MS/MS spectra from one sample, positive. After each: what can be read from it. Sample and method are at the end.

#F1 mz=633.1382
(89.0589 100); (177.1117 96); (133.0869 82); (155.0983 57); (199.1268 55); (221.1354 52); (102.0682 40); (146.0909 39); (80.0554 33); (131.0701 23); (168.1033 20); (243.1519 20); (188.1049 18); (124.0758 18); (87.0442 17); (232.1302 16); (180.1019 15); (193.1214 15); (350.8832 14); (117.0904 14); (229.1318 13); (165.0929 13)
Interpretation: Fragments with one fitting formula: 146.0909 C5H12N3O2+, 89.0589 C4H9O2+, 87.0442 C4H7O2+. RT = 4.3 min

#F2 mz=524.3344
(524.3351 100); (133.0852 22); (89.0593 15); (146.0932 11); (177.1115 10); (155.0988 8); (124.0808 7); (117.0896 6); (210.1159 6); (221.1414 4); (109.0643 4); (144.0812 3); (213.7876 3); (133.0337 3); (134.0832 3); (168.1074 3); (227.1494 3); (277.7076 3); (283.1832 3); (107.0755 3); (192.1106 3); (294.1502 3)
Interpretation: Fragments with one fitting formula: 144.0812 C10H10N+, 89.0593 C4H9O2+. RT = 4.3 min

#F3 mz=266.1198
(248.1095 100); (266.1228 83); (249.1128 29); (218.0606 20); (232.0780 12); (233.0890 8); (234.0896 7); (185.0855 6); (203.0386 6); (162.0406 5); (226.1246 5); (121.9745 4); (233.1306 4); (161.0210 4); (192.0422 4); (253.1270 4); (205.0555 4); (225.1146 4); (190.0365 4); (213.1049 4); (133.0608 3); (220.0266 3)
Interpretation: Precursor loses H2O to 248.1095. Tentative formulas, best first: C14H20NO2S+ 0.47. RT = 4.5 min

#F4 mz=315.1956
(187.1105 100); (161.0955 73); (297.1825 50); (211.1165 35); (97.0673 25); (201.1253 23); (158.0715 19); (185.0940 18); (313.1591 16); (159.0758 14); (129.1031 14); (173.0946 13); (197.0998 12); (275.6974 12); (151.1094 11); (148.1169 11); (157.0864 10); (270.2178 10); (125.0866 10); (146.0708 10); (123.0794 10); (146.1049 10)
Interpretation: Tentative formulas, best first: C20H27O3+ 0.89. Assuming C20H27O3+: fragment formulas: 297.1825 C20H25O2+, 187.1105 C13H15O+, 173.0946 C12H13O+, 161.0955 C11H13O+, 157.0864 C8H13O3+, 123.0794 C8H11O+. RT = 4.5 min

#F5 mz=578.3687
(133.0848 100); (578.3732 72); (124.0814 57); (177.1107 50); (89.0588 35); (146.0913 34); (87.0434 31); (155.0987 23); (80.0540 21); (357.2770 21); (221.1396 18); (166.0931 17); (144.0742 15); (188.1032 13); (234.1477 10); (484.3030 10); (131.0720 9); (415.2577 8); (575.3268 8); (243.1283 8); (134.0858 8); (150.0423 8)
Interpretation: Fragments with one fitting formula: 146.0913 C5H12N3O2+, 89.0588 C4H9O2+, 87.0434 C4H7O2+. RT = 4.6 min

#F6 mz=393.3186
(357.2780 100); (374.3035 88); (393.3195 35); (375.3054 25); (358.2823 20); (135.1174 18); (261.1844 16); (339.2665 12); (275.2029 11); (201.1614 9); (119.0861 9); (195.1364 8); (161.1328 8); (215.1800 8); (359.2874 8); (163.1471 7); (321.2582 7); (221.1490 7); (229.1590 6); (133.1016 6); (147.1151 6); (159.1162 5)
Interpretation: Fragments with one fitting formula: 161.1328 C12H17+, 159.1162 C12H15+, 135.1174 C10H15+, 133.1016 C10H13+, 119.0861 C9H11+. RT = 4.6 min

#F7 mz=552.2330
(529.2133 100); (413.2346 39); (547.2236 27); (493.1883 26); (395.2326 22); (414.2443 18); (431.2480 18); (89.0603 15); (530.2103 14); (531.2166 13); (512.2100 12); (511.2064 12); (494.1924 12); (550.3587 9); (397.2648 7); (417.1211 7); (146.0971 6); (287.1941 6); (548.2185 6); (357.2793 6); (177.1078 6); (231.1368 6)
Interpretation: Fragments with one fitting formula: 146.0971 C10H12N+, 89.0603 C4H9O2+. RT = 4.6 min

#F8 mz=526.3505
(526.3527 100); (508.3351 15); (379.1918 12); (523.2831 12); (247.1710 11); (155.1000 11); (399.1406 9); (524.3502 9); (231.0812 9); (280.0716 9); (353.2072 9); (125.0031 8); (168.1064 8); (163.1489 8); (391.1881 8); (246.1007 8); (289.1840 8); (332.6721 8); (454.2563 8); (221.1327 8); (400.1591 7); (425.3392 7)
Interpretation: Tentative composition C30H49NNaO5+. This ion alone may not settle the call. RT = 4.6 min

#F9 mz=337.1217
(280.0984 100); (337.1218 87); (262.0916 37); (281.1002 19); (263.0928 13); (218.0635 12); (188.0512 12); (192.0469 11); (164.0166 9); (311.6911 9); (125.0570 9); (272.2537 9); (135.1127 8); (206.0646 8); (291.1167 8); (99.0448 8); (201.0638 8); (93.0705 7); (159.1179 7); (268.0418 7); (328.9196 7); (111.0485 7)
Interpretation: Fragments with one fitting formula: 99.0448 C5H7O2+, 93.0705 C7H9+. RT = 4.7 min

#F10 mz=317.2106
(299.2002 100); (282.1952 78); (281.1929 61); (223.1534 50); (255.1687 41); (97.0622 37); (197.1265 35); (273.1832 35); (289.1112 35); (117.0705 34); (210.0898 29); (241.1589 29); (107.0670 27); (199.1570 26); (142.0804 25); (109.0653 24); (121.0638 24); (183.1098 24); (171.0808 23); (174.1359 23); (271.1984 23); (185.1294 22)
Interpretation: Precursor loses H2O to 299.2002. Fragments with one fitting formula: 117.0705 C9H9+, 109.0653 C7H9O+. RT = 4.8 min

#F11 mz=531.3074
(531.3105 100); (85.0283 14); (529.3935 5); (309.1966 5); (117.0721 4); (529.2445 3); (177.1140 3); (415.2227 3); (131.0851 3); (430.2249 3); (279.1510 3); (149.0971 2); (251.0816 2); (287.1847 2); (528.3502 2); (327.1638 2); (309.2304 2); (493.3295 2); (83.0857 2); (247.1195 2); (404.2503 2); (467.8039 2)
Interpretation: Fragments with one fitting formula: 131.0851 C10H11+, 85.0283 C4H5O2+, 83.0857 C6H11+. RT = 5.1 min

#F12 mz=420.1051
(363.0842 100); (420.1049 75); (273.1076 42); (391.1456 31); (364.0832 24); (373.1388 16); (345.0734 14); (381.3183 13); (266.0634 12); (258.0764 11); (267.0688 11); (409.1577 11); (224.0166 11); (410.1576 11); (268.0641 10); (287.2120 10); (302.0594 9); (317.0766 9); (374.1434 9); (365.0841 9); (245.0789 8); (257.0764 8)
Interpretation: Precursor loses C2H5NO2 to 345.0734. RT = 5.1 min

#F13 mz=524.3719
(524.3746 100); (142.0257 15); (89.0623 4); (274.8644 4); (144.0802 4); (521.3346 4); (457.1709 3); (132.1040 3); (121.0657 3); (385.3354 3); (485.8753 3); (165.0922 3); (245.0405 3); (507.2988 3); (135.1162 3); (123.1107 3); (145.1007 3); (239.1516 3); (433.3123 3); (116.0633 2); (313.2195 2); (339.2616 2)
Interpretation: Fragments with one fitting formula: 145.1007 C11H13+, 144.0802 C10H10N+, 135.1162 C10H15+, 121.0657 C8H9O+. RT = 5.3 min

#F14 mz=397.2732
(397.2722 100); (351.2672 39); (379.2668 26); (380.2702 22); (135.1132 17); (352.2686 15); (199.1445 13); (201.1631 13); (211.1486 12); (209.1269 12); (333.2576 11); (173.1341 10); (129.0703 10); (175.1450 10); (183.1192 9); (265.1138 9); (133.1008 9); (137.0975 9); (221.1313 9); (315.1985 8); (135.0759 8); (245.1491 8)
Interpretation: Ion formula C26H37O3+; adduct and structure open. RT = 5.6 min

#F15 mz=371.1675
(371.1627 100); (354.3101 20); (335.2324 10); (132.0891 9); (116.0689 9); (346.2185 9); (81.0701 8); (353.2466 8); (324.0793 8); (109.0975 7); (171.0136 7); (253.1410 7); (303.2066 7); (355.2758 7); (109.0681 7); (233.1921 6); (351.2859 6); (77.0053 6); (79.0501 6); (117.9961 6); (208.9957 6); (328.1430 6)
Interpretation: Fragments with one fitting formula: 81.0701 C6H9+. RT = 5.8 min

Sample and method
Species: Homo sapiens
MS platform: maXis
Study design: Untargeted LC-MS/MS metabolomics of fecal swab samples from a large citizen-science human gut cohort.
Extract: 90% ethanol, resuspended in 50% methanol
Material: feces
Clinical group: unhealthy (not otherwise specified)
Study: AmericanGut3K dataset
Repository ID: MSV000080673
